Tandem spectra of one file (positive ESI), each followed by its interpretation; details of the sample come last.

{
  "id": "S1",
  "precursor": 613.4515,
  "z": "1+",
  "msms": {"89.0597": [100, "C4H9O2+"],"133.0855": [41, "C6H13O3+"],"85.1011": [26, "C6H13+"],"57.0704": [21, "C4H9+"],"71.0858": [20, "C5H11+"],"87.0442": [8, "C4H7O2+"],"177.1123": [7, "C8H17O4+"],"117.0908": [7, "C6H13O2+"],"73.0650": [7, "C4H9O+"],"527.6939": 6,"98.9382": 5,"132.9256": 4,"102.8758": 4}
}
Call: [M+H]+ of C31H64O11; a weak lead is CCCCCCCCCCCOCCOCCOCCOCCOCCOCCOCCOCCOCCOCCO or something close to it. Confidence 0.66. tR 393 s.
Chance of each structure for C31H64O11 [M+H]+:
  CCCCCCCCCCCOCCOCCOCCOCCOCCOCCOCCOCCOCCOCCO (0.66)
  something else (0.34)

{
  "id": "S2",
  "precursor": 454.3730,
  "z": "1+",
  "msms": {"89.0597": [100, "C4H9O2+"],"133.0858": [52, "C6H13O3+"],"71.0857": [23, "C5H11+"],"85.1011": [22, "C6H13+"],"57.0703": [20, "C4H9+"],"177.1121": [14, "C8H17O4+"],"437.3480": [14, "C23H49O7+ (NH3 lost)"],"283.1741": [12, "C12H27O7+ (C11H25N lost)"],"243.2315": [7, "C15H31O2+"],"59.0495": [6, "C3H7O+"],"73.0649": [6, "C4H9O+"],"107.0703": [4, "C4H11O3+"]}
}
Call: [M+NH4]+ of C23H48O7; a weak lead is CCCCCCCCCCCOCCOCCOCCOCCOCCOCCO or something close to it. Confidence 0.67. tR 397 s.
Chance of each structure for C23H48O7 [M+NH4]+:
  CCCCCCCCCCCOCCOCCOCCOCCOCCOCCO (0.67)
  something else (0.33)

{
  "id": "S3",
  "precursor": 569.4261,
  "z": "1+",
  "msms": {"89.0597": [100, "C4H9O2+"],"133.0860": [43, "C6H13O3+"],"71.0858": [25, "C5H11+"],"57.0703": [25, "C4H9+"],"85.1013": [20, "C6H13+"],"177.1124": [12, "C8H17O4+"],"87.0439": [9, "C4H7O2+"],"73.0651": [5, "C4H9O+"]}
}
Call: [M+H]+ of C29H60O10; a weak lead is CCCCCCCCCCCOCCOCCOCCOCCOCCOCCOCCOCCOCCO or something close to it. Confidence 0.53. tR 393 s.
Chance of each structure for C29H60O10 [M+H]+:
  CCCCCCCCCCCOCCOCCOCCOCCOCCOCCOCCOCCOCCO (0.53)
  something else (0.47)

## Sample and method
Organism or sample type: Homo sapiens
MS platform: Q Exactive
Preparation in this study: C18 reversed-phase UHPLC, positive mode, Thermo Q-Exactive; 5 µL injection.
This injection: method: C18 reversed-phase, positive mode, Q Exactive; time: 12:00
Title: SEED - - part 1 Jan 2018
Accession: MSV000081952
